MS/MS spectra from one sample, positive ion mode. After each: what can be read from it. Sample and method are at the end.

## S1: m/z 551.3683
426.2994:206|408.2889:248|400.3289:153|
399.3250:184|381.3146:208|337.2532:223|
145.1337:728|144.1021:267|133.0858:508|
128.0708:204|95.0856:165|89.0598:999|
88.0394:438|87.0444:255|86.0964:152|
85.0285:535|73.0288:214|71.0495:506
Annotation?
Best ion formula, uncertain: C30H51N2O7+. This ion alone may not settle the call. Elutes at 4.6 min.

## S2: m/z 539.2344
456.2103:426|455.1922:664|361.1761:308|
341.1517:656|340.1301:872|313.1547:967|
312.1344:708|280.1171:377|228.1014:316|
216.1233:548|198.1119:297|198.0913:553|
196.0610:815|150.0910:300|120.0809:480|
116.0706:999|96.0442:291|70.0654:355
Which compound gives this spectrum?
By mass alone: 120.0809 C8H10N+, 116.0706 C5H10NO2+, 70.0654 C4H8N+. Commonly read as 120.0809 (phenylalanine immonium), 70.0654 (proline immonium), though other structures fit. Elutes at 1.5 min.

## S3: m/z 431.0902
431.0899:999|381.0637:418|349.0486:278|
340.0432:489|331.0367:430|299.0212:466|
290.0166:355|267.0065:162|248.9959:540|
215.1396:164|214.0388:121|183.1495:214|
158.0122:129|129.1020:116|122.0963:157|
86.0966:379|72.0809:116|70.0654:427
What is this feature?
By mass alone: 122.0963 C8H12N+, 86.0966 C5H12N+, 70.0654 C4H8N+. Commonly read as 86.0966 (leucine or isoleucine immonium), 70.0654 (proline immonium), though other structures fit. Elutes at 0.7 min.

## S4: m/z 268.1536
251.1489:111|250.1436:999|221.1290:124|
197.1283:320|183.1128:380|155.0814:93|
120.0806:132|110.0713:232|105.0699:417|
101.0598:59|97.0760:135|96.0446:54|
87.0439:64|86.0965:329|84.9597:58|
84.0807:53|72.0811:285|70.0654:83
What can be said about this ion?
Losses from the precursor: H2O to 250.1436. Peaks explained: 250.1436 C14H20NO3+, 105.0699 C8H9+. Best ion formula, uncertain: C14H22NO4+. Elutes at 1.3 min.

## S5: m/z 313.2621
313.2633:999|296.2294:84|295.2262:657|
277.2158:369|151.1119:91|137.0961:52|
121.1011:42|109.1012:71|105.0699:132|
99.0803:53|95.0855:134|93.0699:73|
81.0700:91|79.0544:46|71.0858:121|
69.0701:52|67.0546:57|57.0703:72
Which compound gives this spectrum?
By mass alone: 105.0699 C8H9+, 95.0855 C7H11+, 71.0858 C5H11+. Elutes at 5.9 min.

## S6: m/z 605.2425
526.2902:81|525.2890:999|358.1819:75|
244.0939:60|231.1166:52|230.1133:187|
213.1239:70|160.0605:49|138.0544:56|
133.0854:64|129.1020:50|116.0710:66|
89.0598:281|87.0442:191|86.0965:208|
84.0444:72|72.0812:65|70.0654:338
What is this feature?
By mass alone: 89.0598 C4H9O2+, 86.0965 C5H12N+, 70.0654 C4H8N+. Commonly read as 89.0598 (polyethylene glycol unit), 86.0965 (leucine or isoleucine immonium), 70.0654 (proline immonium), though other structures fit. Elutes at 2.7 min.

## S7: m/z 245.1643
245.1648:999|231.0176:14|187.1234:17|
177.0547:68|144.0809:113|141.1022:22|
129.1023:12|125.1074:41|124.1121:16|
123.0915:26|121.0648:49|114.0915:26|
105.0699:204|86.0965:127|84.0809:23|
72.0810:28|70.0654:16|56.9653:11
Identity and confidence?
Main product ions: 144.0809 C10H10N+, 121.0648 C8H9O+, 105.0699 C8H9+, 86.0965 C5H12N+. Best ion formula, uncertain: C15H21N2O+. Elutes at 2.8 min.

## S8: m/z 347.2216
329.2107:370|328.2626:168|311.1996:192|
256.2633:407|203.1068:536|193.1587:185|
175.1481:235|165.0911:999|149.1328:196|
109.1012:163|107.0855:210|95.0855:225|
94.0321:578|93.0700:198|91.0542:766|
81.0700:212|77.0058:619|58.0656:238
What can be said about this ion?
Losses from the precursor: H2O to 329.2107, 2 H2O to 311.1996. Assigned ions: 329.2107 C21H29O3+, 203.1068 C13H15O2+, 165.0911 C10H13O2+, 91.0542 C7H7+. C21H31O4+; most likely C21H30O4 as [M+H]+. No structure assigned. Elutes at 5.5 min.
Structure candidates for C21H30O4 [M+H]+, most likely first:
  0.12 CCOC(=O)C(C)=CCCC1(C)CCc2c(C)c(O)c(C)c(C)c2O1
  0.08 CC(=O)Oc1c(C)c(C)c2c(c1C)CCC(C)(CCCC1(C)CO1)O2
  0.07 Cc1c(C)c2c(c(C)c1O)C=CC(C)(CCCC(C)CCC(=O)O)O2 (in silico)
  0.73 something else

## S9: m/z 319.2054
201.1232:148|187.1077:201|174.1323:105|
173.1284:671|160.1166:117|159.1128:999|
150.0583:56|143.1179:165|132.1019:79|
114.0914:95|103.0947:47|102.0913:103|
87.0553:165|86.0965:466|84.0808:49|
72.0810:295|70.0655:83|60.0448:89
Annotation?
By mass alone: 173.1284 C8H17N2O2+, 159.1128 C7H15N2O2+, 86.0965 C5H12N+. Commonly read as 86.0965 (leucine or isoleucine immonium), though other structures fit. Elutes at 2.1 min.

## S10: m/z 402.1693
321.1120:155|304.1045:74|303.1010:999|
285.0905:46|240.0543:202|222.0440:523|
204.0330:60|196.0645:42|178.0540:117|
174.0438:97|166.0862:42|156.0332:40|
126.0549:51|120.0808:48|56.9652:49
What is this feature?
By mass alone: 126.0549 C6H8NO2+. Tentative formulas, best first: C17H28N3O6S+ (87% of fragment height). Elutes at 0.5 min.

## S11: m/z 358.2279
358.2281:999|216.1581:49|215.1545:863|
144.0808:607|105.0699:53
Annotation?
Fragment formulas: 215.1545 C14H19N2+, 144.0808 C10H10N+, 105.0699 C8H9+. C24H28N3+; most likely C24H27N3 as [M+H]+. No structure assigned. Elutes at 5.0 min.
Structure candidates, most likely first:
  0.08 Nc1cccc(C23CCCC(C2)N(Cc2ccnc4ccccc24)CC3)c1 as [M+H]+
  0.07 Cc1c(C)[n+](CCc2c[nH]c3ccccc23)c(C)n1CCc1ccccc1 as [M]+
  0.85 something else

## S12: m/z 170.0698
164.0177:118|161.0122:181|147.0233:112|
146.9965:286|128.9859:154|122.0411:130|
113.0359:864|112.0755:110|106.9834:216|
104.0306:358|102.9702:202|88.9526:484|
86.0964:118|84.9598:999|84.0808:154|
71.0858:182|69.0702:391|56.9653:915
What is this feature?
By mass alone: 112.0755 C6H10NO+. Elutes at 1.6 min.

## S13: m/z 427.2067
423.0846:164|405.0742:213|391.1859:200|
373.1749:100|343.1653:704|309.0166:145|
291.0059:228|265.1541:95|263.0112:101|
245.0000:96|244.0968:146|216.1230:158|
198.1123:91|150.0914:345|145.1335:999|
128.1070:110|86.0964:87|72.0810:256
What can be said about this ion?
Losses from the precursor: 2 H2O to 391.1859. C20H31N2O8+; most likely C20H30N2O8 as [M+H]+. No structure assigned. Likely class: Carboxylic acids and derivatives. A better scan would help confirm this. Elutes at 1.7 min.
Structure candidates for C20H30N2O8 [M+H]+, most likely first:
  0.11 CC(C)C(NC(=O)C(Cc1ccccc1)NCC(=O)C(O)C(O)C(O)CO)C(=O)O (in silico)
  0.89 something else

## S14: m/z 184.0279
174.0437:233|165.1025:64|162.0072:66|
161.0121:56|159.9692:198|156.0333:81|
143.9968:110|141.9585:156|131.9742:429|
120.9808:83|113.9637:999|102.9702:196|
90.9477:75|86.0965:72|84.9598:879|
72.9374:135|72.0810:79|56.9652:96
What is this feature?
Reads as inorganic or metal-containing ion. Elutes at 0.9 min.

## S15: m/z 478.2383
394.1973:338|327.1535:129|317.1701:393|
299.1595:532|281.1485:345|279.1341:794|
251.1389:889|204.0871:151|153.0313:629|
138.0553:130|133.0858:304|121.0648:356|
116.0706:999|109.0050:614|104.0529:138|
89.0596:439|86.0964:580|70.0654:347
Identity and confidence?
Fragment formulas: 251.1389 C13H19N2O3+, 116.0706 C5H10NO2+, 86.0964 C5H12N+. C20H36N3O10+; most likely C20H35N3O10 as [M+H]+. No structure assigned. Elutes at 2.1 min.
Structure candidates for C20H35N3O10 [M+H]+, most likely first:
  0.07 CC(C)CC(NC(=O)C(CO)NCC(=O)C(O)C(O)C(O)CO)C(=O)N1CCCC1C(=O)O (in silico)
  0.03 CCC(C)C(NC(=O)C(CO)NCC(=O)C(O)C(O)C(O)CO)C(=O)N1CCCC1C(=O)O (in silico)
  0.90 something else

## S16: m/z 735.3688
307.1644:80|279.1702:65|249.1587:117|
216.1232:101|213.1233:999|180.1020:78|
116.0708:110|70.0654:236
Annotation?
By mass alone: 116.0708 C5H10NO2+, 70.0654 C4H8N+. Commonly read as 70.0654 (proline immonium), though other structures fit. Tentative formulas, best first: C37H55N2O13+ (92% of fragment height). Elutes at 1.9 min.

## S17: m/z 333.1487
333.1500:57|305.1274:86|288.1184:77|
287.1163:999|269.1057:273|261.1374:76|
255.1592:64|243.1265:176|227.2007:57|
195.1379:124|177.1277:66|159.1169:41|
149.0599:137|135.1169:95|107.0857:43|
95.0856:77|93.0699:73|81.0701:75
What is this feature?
By mass alone: 135.1169 C10H15+, 95.0856 C7H11+, 81.0701 C6H9+. Elutes at 5.1 min.

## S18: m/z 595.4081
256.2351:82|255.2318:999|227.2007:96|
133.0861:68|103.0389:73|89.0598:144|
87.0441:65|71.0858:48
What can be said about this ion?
By mass alone: 103.0389 C4H7O3+, 89.0598 C4H9O2+, 87.0441 C4H7O2+. Elutes at 7.3 min.

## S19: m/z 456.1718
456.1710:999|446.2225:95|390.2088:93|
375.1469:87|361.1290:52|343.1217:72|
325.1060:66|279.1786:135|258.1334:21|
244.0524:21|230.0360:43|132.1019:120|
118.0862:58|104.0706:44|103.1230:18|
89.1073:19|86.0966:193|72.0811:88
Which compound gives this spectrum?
Best ion formula, uncertain: C17H30NO13+. A better scan would help confirm this. Elutes at 0.3 min.

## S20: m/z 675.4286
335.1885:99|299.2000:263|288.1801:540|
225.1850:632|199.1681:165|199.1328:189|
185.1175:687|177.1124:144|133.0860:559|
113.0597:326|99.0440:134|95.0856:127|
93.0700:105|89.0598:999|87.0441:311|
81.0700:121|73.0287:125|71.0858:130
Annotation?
By mass alone: 113.0597 C6H9O2+, 89.0598 C4H9O2+, 87.0441 C4H7O2+. Commonly read as 89.0598 (polyethylene glycol unit), though other structures fit. Elutes at 6.1 min.

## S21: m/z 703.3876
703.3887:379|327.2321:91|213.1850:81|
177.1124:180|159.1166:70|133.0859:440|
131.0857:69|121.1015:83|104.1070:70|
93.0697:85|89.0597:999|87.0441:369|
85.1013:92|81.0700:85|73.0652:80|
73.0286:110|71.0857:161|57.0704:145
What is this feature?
By mass alone: 89.0597 C4H9O2+, 87.0441 C4H7O2+, 71.0857 C5H11+. Commonly read as 89.0597 (polyethylene glycol unit), though other structures fit. Tentative formulas, best first: C35H59O14+ (96% of fragment height); C33H60NaO14+ (96% of fragment height). Elutes at 6.3 min.

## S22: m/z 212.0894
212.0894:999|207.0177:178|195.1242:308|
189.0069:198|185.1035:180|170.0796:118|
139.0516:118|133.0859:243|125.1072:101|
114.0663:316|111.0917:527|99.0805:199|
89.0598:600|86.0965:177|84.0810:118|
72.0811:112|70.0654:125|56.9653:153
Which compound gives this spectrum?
Losses from the precursor: C2H2O to 170.0796. Best ion formula, uncertain: C8H15NNaO4+. A better scan would help confirm this. Elutes at 0.6 min.

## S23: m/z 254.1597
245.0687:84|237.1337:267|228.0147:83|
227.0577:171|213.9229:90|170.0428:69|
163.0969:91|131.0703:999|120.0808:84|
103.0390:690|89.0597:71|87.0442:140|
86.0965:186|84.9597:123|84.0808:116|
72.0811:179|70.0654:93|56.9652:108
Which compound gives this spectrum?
Losses from the precursor: NH3 to 237.1337. Assigned ions: 237.1337 C10H21O6+, 163.0969 C7H15O4+, 131.0703 C6H11O3+, 103.0390 C4H7O3+, 89.0597 C4H9O2+, 87.0442 C4H7O2+. Tentatively ethyl 2-[2-[2-(2-hydroxyethoxy)ethoxy]ethoxy]acetate, CCOC(=O)COCCOCCOCCO (C10H20O6, [M+NH4]+). Likely class: Carboxylic acids and derivatives. Elutes at 2.3 min.
Structure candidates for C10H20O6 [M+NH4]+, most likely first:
  0.57 ethyl 2-[2-[2-(2-hydroxyethoxy)ethoxy]ethoxy]acetate, CCOC(=O)COCCOCCOCCO
  0.43 something else

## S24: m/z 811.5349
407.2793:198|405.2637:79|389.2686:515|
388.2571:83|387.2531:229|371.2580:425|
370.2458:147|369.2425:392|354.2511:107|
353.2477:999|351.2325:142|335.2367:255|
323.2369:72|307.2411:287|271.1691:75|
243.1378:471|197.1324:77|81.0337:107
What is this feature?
By mass alone: 81.0337 C5H5O+. Elutes at 4.6 min.

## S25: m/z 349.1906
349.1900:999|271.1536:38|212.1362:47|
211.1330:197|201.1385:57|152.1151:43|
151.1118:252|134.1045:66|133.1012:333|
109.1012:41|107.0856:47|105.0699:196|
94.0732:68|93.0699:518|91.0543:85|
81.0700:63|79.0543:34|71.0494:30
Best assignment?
Assigned ions: 151.1118 C10H15O+, 105.0699 C8H9+, 93.0699 C7H9+. C22H25N2O2+; most likely C22H24N2O2 as [M+H]+. No structure assigned. Elutes at 4.2 min.
Structure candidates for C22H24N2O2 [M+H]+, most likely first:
  0.07 O=C(CC1c2ccccc2-c2cncn21)C12CC3CC(CC(O)(C3)C1)C2
  0.07 O=C(CC1c2ccccc2-c2cncn21)C12CC3CC(C1)C(O)C(C3)C2
  0.86 something else

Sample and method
Organism: Homo sapiens
Acquired on: Q Exactive
Study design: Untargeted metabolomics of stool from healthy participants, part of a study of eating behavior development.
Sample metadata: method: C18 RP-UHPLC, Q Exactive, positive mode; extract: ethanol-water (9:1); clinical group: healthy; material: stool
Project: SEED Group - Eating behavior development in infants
Keywords: Metabolomics
